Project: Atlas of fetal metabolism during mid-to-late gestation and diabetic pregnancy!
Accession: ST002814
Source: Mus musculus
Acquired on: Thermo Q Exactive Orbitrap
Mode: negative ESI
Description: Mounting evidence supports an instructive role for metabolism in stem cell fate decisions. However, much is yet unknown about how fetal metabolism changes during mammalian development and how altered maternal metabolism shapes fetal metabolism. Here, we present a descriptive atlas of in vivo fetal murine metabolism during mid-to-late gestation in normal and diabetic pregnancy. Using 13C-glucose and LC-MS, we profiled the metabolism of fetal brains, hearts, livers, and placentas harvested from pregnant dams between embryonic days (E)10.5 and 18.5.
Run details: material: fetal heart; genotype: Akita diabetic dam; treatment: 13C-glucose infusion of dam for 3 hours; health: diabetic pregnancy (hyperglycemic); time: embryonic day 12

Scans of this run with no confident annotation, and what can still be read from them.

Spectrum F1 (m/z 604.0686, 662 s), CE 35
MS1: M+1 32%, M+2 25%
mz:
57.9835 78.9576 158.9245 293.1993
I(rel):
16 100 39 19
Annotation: Composition C16H24N5O16P2-; not identified further.

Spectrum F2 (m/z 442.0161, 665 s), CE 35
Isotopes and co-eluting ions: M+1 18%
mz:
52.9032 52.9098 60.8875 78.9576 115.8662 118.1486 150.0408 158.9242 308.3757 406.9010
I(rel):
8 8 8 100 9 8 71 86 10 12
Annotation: Likely Guanosine diphosphate, Nc1nc(=O)c2ncn(C3OC(COP(=O)(O)OP(=O)(O)O)C(O)C3O)c2[nH]1 (C10H15N5O11P2, [M-H]-).

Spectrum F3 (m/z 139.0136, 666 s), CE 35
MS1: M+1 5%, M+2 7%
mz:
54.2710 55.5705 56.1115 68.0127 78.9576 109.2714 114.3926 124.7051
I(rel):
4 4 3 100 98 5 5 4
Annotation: Likely inorganic or metal-containing ion. This scan alone may not settle the call.

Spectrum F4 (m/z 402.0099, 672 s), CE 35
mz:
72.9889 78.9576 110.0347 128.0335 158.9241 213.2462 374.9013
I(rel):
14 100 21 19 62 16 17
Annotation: Composition C9H14N3O11P2-; not identified further. This scan alone may not settle the call.

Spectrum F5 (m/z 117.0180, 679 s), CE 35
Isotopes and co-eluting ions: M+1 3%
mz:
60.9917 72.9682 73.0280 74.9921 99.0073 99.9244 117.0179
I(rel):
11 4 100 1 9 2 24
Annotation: Likely inorganic or metal-containing ion. This scan alone may not settle the call.

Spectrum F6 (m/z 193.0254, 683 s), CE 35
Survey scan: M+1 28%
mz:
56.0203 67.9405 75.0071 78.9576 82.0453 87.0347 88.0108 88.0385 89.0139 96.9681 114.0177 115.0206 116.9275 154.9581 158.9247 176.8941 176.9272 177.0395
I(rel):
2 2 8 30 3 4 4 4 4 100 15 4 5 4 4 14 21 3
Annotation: Likely inorganic or metal-containing ion.

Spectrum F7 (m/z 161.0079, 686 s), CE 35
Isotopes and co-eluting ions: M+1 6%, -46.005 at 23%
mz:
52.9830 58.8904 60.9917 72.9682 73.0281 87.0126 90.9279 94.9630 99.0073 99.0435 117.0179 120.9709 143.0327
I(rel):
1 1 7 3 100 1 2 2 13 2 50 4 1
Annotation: Composition C5H5O6-; not identified further.

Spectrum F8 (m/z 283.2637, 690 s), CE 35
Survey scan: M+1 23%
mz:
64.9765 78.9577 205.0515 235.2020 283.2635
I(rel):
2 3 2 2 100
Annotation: Tentative composition C18H35O2-.

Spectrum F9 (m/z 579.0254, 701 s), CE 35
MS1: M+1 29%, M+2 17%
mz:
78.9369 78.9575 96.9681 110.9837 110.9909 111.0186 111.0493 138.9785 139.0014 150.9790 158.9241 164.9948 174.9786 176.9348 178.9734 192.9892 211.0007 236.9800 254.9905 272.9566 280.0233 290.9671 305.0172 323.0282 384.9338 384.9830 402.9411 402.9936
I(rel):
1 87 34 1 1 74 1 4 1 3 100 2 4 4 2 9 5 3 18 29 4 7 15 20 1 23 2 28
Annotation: [M-H]- of C15H22N2O18P2; probably Uridine 5'-diphosphoglucuronic acid, O=C(O)C1OC(OP(=O)(O)OP(=O)(O)OCC2OC(n3ccc(=O)[nH]c3=O)C(O)C2O)C(O)C(O)C1O or a near isomer.

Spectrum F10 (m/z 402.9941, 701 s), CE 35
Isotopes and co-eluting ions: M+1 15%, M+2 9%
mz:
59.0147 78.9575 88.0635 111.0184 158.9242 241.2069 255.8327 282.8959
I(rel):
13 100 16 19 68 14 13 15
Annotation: Composition C9H13N2O12P2-; not identified further. Some main peaks are unassigned, so the spectrum may be mixed.

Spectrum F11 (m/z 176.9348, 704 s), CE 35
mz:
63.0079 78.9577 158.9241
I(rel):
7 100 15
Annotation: Likely inorganic or metal-containing ion. This scan alone may not settle the call. The spectrum may be mixed.

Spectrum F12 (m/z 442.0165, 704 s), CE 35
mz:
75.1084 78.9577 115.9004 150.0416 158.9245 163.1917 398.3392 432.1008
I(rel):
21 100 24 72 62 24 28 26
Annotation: Composition C10H14N5O11P2-; not identified further. This scan alone may not settle the call. Some main peaks are unassigned, so the spectrum may be mixed.

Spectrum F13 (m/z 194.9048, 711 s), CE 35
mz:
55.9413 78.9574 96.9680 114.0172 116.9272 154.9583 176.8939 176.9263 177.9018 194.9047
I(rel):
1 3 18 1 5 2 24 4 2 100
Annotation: Likely inorganic or metal-containing ion.

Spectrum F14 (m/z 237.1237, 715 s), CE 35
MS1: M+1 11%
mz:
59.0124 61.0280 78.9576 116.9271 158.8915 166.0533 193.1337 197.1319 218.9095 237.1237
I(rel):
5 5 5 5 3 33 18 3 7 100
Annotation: Tentative composition C12H17N2O3-. This scan alone may not settle the call.

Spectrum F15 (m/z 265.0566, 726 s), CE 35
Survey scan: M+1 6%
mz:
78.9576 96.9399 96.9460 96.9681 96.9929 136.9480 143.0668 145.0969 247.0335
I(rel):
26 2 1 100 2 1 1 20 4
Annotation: Likely inorganic or metal-containing ion.
